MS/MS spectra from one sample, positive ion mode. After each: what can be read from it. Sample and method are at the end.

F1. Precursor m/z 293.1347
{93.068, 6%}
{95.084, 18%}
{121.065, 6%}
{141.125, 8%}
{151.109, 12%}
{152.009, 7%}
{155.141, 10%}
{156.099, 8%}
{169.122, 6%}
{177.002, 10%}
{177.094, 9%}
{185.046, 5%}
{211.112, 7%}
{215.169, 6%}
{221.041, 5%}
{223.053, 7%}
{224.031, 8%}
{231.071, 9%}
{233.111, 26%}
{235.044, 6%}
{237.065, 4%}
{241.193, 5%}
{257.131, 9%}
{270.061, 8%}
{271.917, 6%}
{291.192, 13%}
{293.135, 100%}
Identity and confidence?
Best ion formula, uncertain: C14H22NaO5+. tR 4.3 min.

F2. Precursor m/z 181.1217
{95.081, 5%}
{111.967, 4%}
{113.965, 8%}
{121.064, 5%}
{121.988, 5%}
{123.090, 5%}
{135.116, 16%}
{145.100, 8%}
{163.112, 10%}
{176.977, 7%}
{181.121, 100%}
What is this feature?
Tentatively Dihydroactinidiolide, CC1(C)CCCC2(C)OC(=O)C=C12 (C11H16O2, [M+H]+). tR 4.3 min.
Possible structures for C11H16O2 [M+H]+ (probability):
- Dihydroactinidiolide, CC1(C)CCCC2(C)OC(=O)C=C12 0.52
- 6-methyl-3-methylidene-1-oxaspiro[4.5]decan-2-one, C=C1CC2(CCCCC2C)OC1=O 0.10
- 4-cyclohexyl-3-ethylideneoxetan-2-one, CC=C1C(=O)OC1C1CCCCC1 0.05
- not listed 0.33
Peak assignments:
- 121.064: C8H9O+ (loss of C3H8O)
- 135.116: C10H15+ (loss of CH2O2)
- 145.100: C11H13+ (loss of 2 H2O)
- 163.112: C11H15O+ (loss of H2O)
- 181.121: precursor

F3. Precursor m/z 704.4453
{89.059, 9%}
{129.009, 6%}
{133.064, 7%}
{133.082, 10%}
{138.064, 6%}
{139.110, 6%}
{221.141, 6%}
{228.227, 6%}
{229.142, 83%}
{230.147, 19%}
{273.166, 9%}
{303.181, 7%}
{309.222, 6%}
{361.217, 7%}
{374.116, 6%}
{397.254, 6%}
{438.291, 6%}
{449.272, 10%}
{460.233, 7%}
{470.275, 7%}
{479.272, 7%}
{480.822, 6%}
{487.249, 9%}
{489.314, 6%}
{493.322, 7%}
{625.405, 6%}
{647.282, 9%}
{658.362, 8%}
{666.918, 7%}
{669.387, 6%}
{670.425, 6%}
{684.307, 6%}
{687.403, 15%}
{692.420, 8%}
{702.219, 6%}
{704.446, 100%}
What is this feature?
Low-mass fragments fit 89.059 C4H9O2+. No formula scored well. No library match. tR 4.3 min.

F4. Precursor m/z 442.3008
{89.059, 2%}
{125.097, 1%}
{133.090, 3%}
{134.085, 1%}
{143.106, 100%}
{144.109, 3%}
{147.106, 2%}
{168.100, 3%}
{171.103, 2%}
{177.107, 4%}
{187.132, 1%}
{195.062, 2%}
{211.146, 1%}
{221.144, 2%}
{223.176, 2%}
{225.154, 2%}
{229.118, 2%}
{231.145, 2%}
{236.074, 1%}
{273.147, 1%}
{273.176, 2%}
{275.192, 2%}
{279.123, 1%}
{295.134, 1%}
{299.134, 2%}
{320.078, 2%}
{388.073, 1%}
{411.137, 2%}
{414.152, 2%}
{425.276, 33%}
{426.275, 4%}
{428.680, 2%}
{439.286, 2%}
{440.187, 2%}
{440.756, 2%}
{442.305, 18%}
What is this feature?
No formula scored well. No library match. tR 4.4 min.

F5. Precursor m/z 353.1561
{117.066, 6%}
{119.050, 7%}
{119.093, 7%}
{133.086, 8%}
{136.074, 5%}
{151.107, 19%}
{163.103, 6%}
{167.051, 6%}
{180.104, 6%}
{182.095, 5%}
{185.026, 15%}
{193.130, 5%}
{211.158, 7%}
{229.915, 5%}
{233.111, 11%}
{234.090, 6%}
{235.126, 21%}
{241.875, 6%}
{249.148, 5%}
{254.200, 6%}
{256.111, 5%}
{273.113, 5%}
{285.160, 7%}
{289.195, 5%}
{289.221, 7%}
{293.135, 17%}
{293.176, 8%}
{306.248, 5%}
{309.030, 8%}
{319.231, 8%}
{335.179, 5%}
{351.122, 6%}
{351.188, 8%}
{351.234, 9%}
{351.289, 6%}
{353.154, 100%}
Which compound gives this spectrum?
Best ion formula, uncertain: C16H26NaO7+. tR 4.4 min.

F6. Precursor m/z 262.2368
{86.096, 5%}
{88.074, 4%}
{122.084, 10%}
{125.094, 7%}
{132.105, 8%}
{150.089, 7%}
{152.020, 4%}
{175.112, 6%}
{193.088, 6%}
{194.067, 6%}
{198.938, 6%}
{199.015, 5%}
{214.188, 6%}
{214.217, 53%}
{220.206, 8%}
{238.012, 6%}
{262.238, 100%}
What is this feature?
Best ion formula, uncertain: C14H32NO3+. A better scan would help confirm this. tR 4.4 min.

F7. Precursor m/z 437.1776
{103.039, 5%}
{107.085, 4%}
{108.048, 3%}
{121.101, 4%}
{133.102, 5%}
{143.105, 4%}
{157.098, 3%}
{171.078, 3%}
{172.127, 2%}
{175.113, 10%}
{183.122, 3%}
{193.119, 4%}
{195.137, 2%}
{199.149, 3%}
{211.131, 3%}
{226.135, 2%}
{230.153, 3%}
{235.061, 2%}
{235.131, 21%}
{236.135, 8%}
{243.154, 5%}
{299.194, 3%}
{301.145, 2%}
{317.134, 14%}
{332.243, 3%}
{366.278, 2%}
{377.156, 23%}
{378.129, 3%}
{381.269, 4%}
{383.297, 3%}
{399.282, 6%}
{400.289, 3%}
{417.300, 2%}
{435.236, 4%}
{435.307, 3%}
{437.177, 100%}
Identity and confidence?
Best ion formula, uncertain: C20H30NaO9+. tR 4.4 min.
Peak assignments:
- 103.039: C4H7O3+
- 107.085: C8H11+
- 121.101: C9H13+
- 143.105: C8H15O2+
- 193.119: C10H18NaO2+
- 195.137: C12H19O2+
- 211.131: C12H19O3+
- 226.135: C16H18O+•
- 235.131: C14H19O3+
- 243.154: C11H24NaO4+
- 317.134: C16H22NaO5+
- 377.156: C18H26NaO7+ (loss of C2H4O2)
- 378.129: C17H23NaO8+•
- 437.177: precursor

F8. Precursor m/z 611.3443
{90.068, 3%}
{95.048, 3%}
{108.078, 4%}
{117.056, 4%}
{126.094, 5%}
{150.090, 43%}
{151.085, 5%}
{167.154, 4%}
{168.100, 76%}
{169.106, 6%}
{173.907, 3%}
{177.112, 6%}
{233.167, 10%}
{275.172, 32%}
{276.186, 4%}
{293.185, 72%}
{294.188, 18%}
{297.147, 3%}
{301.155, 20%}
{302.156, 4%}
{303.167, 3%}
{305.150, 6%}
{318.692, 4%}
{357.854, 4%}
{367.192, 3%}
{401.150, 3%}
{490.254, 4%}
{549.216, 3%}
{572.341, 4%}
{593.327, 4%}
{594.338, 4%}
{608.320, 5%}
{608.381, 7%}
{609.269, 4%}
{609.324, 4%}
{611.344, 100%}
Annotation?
Likely formula C33H46N4O7 ([M+H]+, ion C33H47N4O7+). Class: Tetrapyrroles and derivatives. tR 4.4 min.
Peak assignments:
- 150.090: C9H12NO+
- 151.085: C8H11N2O+
- 167.154: C10H19N2+
- 168.100: C7H12N4O+•
- 275.172: C16H23N2O2+
- 293.185: C16H25N2O3+
- 297.147: C19H21O3+
- 303.167: C17H23N2O3+
- 593.327: C33H45N4O6+ (loss of H2O)
- 611.344: precursor

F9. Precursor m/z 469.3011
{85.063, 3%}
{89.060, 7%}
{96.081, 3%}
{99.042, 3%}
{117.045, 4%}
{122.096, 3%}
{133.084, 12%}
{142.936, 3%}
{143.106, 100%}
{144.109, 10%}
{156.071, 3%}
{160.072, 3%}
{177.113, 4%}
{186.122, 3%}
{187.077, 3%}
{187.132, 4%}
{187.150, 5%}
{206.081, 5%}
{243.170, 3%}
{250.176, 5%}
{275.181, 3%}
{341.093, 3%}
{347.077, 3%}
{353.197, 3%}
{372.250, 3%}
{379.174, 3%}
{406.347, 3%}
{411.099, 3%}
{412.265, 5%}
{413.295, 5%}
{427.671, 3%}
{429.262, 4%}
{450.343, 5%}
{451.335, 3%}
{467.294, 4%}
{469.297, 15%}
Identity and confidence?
Best ion formula, uncertain: C22H45O10+. A better scan would help confirm this. tR 4.4 min.
Peak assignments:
- 89.060: C4H9O2+
- 133.084: C6H13O3+
- 143.106: C8H15O2+
- 187.132: C10H19O3+

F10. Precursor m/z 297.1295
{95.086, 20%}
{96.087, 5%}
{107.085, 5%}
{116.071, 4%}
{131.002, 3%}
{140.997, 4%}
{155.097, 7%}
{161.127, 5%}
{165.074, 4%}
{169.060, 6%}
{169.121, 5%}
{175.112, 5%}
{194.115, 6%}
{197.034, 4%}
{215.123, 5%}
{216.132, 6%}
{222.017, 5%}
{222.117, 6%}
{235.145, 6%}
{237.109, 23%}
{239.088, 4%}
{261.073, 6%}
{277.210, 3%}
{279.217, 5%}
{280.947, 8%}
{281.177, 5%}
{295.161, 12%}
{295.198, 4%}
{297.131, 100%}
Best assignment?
Best ion formula, uncertain: C13H22NaO6+. tR 4.4 min.

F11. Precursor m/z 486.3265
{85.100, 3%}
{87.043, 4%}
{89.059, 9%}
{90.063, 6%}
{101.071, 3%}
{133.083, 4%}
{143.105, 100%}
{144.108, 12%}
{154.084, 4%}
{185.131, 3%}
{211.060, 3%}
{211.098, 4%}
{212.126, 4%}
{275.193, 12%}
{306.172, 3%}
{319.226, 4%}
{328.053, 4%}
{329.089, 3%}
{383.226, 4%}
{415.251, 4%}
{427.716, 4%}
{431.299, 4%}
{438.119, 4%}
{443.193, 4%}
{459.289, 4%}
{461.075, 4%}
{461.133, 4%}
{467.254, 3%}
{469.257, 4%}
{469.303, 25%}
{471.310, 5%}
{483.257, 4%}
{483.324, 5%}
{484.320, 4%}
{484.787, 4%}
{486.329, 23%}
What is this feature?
Likely formula C22H44O10 ([M+NH4]+, ion C22H48NO10+). A better scan would help confirm this. tR 4.4 min.
Possible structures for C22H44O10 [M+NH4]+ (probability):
- CCCCCC(=O)OCCOCCOCCOCCOCCOCCOCCOCCO 0.41
- not listed 0.59
Peak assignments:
- 87.043: C4H7O2+
- 89.059: C4H9O2+
- 143.105: C8H15O2+
- 415.251: C18H39O10+ (loss of C4H9N)
- 486.329: precursor

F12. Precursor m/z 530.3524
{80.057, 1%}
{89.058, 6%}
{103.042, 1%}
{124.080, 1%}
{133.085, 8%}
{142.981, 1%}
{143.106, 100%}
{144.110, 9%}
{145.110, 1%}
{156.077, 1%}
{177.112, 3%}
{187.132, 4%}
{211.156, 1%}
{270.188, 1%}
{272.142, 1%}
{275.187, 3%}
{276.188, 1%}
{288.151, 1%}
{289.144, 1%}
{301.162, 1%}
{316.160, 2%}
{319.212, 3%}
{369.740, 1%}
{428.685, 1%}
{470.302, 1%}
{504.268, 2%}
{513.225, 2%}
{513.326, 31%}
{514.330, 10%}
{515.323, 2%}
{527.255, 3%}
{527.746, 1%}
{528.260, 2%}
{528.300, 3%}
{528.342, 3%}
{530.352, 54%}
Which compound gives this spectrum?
[M+NH4]+ of C24H48O11, probably CCCCCC(=O)OCCOCCOCCOCCOCCOCCOCCOCCOCCO. Class: Fatty Acyls. tR 4.4 min.
Possible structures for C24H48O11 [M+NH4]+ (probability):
- CCCCCC(=O)OCCOCCOCCOCCOCCOCCOCCOCCOCCO 0.70
- not listed 0.30
Peak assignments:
- 89.058: C4H9O2+ from *CCOCCO
- 133.085: C6H13O3+ from *CCOCCOCCO
- 143.106: C8H15O2+ from *CCOC(=O)CCCCC
- 513.326: C24H49O11+ (loss of NH3)
- 530.352: precursor

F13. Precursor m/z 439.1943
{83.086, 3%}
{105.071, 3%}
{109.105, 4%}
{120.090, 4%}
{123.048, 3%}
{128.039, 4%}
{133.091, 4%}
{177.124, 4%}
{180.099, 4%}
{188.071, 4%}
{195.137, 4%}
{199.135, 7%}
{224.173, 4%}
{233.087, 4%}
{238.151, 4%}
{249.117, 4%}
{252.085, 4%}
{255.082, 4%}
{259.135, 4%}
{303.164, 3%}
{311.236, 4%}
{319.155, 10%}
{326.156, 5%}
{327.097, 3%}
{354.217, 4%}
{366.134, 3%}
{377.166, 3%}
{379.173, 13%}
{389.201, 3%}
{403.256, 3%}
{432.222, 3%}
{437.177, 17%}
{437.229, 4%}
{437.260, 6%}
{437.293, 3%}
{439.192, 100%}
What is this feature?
Best ion formula, uncertain: C20H32NaO9+. A better scan would help confirm this. tR 4.4 min.

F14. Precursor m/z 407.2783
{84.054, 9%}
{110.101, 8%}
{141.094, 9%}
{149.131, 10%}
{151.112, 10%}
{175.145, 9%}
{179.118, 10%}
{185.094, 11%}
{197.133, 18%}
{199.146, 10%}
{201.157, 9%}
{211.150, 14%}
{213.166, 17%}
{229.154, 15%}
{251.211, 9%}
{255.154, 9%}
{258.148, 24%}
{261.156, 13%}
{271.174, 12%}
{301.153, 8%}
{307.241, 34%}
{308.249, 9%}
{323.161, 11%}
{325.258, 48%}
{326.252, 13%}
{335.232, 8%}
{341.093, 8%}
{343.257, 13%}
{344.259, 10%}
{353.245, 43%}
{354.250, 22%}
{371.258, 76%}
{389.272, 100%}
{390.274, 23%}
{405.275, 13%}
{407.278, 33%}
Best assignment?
Likely formula C24H38O5 ([M+H]+, ion C24H39O5+). tR 4.5 min.

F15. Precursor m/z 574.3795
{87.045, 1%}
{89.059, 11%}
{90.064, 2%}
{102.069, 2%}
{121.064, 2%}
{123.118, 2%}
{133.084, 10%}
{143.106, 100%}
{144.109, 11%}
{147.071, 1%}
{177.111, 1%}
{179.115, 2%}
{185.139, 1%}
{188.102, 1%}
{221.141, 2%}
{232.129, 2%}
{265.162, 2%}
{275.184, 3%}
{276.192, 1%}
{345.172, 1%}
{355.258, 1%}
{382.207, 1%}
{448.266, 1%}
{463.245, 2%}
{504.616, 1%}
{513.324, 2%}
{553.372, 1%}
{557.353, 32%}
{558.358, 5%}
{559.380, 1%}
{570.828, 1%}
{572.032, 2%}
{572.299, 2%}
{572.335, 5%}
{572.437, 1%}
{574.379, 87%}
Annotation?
Tentatively CCCCCC(=O)OCCOCCOCCOCCOCCOCCOCCOCCOCCOCCO (C26H52O12, [M+NH4]+). Class: Fatty Acyls. tR 4.5 min.
Possible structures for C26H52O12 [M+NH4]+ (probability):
- CCCCCC(=O)OCCOCCOCCOCCOCCOCCOCCOCCOCCOCCO 0.69
- CCC(C)(C)C(=O)OCCOCCOCCOCCOCCOCCOCCOCCOCCOCCO 0.04
- not listed 0.27
Peak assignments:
- 89.059: C4H9O2+
- 133.084: C6H13O3+
- 143.106: C8H15O2+
- 557.353: C26H53O12+ (loss of NH3)
- 574.379: precursor

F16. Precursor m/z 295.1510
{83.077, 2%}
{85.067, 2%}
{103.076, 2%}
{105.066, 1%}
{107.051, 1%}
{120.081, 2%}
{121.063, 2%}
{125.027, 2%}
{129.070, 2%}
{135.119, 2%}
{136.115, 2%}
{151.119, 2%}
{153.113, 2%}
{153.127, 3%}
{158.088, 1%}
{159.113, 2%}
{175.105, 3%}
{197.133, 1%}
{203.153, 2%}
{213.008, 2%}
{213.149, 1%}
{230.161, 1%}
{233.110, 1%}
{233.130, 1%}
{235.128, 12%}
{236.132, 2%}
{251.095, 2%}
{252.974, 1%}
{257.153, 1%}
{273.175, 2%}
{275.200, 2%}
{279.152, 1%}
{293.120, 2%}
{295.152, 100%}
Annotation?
Neutral losses: C2H4O2 to 235.128. Low-mass fragments fit 153.127 C10H17O+, 120.081 C8H10N+, 103.076 C5H11O2+. No formula scored well. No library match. tR 4.5 min.

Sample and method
Organism or sample type: Homo sapiens
Instrument: maXis impact HD
Method: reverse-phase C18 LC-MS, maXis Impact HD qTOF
Extract: 90% ethanol-water
Material: stool (fecal swab)
Project: American Gut Phase 1 - Metabolomics
